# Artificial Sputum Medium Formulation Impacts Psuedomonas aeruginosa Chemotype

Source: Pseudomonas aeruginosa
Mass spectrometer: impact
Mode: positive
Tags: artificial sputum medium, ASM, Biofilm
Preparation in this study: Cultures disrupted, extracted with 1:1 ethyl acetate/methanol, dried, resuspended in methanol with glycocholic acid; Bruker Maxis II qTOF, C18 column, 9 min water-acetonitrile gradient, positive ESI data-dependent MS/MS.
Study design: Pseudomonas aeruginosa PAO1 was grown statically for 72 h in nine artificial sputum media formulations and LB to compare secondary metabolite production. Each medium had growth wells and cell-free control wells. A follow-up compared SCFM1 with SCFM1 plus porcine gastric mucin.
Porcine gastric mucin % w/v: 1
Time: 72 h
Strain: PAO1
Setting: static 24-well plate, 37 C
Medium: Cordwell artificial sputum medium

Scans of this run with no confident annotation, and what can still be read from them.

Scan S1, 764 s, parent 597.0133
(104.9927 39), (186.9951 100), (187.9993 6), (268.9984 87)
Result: Probably not a sample metabolite as such: salt cluster ion, C14H21O14Na8+.

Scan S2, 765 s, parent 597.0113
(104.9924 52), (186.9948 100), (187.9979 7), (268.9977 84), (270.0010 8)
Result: Probably not a sample metabolite as such: salt cluster ion, C14H21O14Na8+.

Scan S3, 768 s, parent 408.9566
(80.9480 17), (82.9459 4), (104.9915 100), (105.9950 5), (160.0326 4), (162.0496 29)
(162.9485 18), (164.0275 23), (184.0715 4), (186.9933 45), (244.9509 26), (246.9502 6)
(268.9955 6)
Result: Probably not a sample metabolite as such: salt cluster ion, C8H12O8ClNa6+.

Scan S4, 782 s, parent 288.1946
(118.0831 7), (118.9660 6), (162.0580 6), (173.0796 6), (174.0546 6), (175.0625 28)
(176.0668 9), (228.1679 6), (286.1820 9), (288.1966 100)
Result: Composition C18H26NO2+; not identified further.

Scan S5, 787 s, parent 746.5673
(71.0846 5) = C5H11+, (95.0852 15) = C7H11+, (109.1022 16), (125.0958 5) = C8H13O+, (149.1349 7), (179.1781 7) = C13H23+
(184.0732 41) = C5H15NO4P+, (264.2627 8), (265.2524 11) = C18H33O+, (309.2991 7), (339.2859 9), (520.0461 5)
(577.5232 34) = C40H67NO+•, (603.5379 24), (604.5287 7) = C38H70NO4+, (605.5523 100), (606.5499 43), (607.5602 24) = C39H75O4+
Result: Composition C41H81NO8P+; not identified further.

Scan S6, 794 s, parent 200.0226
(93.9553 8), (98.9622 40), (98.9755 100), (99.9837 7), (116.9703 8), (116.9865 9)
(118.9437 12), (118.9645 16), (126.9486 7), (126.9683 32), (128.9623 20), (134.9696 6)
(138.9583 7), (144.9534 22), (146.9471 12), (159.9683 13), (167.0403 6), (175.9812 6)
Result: Reads as inorganic or metal-containing ion.

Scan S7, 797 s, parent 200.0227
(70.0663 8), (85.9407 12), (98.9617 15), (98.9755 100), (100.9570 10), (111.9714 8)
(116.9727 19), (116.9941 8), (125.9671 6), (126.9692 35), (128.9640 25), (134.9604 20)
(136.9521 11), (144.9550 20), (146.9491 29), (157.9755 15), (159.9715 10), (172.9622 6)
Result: Reads as inorganic or metal-containing ion.

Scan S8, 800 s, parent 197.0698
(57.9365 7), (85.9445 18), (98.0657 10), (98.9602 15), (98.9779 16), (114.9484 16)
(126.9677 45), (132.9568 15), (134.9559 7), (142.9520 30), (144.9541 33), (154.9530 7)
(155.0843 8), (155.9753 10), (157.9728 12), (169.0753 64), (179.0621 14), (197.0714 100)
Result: Reads as inorganic or metal-containing ion.

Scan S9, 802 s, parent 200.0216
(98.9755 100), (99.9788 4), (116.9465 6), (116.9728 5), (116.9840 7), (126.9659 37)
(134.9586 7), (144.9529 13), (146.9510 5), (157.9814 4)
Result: Reads as inorganic or metal-containing ion.

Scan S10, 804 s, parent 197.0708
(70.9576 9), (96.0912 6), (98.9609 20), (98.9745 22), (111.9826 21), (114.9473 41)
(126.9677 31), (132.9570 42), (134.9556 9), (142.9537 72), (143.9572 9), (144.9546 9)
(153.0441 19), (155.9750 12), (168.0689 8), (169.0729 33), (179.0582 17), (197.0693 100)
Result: Reads as inorganic or metal-containing ion.

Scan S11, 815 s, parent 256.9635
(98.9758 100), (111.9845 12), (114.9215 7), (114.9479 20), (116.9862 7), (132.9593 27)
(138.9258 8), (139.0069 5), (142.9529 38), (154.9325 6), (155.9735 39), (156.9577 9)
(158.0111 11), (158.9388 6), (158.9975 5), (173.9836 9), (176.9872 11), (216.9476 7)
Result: Reads as inorganic or metal-containing ion.

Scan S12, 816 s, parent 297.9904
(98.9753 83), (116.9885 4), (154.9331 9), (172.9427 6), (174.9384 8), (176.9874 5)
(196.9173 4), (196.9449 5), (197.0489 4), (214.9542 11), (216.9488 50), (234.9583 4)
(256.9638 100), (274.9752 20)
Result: Reads as inorganic or metal-containing ion.

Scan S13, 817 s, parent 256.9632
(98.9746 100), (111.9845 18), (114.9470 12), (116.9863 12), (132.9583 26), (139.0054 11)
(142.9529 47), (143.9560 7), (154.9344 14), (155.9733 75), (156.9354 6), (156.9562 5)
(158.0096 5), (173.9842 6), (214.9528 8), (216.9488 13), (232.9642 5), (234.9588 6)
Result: Reads as inorganic or metal-containing ion.

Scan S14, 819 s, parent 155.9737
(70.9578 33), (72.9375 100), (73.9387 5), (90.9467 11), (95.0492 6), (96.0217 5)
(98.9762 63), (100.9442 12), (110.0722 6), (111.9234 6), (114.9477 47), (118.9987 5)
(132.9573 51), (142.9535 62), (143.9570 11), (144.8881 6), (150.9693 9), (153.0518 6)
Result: Reads as inorganic or metal-containing ion.

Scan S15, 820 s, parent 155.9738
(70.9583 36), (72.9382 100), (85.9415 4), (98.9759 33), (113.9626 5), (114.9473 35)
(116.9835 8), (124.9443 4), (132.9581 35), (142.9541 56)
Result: Reads as inorganic or metal-containing ion.

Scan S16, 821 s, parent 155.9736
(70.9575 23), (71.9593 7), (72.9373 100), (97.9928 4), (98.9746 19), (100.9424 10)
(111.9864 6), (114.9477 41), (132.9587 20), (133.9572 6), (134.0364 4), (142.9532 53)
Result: Reads as inorganic or metal-containing ion.

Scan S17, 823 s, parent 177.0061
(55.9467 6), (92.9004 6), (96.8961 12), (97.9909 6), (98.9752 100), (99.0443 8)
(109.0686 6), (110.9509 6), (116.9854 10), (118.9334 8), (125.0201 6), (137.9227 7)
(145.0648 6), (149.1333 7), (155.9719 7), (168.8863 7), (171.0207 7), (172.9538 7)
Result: Reads as inorganic or metal-containing ion.

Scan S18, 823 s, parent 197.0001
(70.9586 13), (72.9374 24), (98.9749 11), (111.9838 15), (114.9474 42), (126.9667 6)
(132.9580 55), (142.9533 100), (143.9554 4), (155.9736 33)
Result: Reads as inorganic or metal-containing ion.

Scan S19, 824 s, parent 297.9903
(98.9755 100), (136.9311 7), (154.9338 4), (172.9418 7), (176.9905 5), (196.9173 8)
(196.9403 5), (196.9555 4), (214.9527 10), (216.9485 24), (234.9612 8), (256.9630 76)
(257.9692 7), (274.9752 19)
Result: Reads as inorganic or metal-containing ion.

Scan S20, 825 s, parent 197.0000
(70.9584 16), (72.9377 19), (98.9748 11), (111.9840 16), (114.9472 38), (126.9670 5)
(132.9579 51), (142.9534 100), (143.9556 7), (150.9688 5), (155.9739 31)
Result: Reads as inorganic or metal-containing ion.

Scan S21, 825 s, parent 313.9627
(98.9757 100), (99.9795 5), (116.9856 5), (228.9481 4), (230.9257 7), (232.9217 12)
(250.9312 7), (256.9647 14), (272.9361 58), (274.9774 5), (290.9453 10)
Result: Reads as inorganic or metal-containing ion.

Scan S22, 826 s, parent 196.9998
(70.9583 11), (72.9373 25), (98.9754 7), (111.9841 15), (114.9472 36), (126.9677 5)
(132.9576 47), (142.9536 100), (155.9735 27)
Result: Reads as inorganic or metal-containing ion.

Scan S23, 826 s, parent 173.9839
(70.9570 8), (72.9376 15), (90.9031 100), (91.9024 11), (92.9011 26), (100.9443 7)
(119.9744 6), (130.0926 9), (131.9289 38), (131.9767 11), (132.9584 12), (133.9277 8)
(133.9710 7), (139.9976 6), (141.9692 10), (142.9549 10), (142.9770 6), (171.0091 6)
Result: Reads as inorganic or metal-containing ion.

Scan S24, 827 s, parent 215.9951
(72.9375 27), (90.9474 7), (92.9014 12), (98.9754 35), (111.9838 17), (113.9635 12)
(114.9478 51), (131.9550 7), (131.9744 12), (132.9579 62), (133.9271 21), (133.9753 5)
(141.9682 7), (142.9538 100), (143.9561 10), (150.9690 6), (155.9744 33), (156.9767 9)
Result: Reads as inorganic or metal-containing ion.

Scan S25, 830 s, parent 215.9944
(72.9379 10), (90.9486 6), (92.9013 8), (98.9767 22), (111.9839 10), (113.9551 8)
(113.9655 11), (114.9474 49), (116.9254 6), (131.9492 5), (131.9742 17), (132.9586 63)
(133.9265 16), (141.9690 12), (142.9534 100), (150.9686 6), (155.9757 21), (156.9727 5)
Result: Reads as inorganic or metal-containing ion.
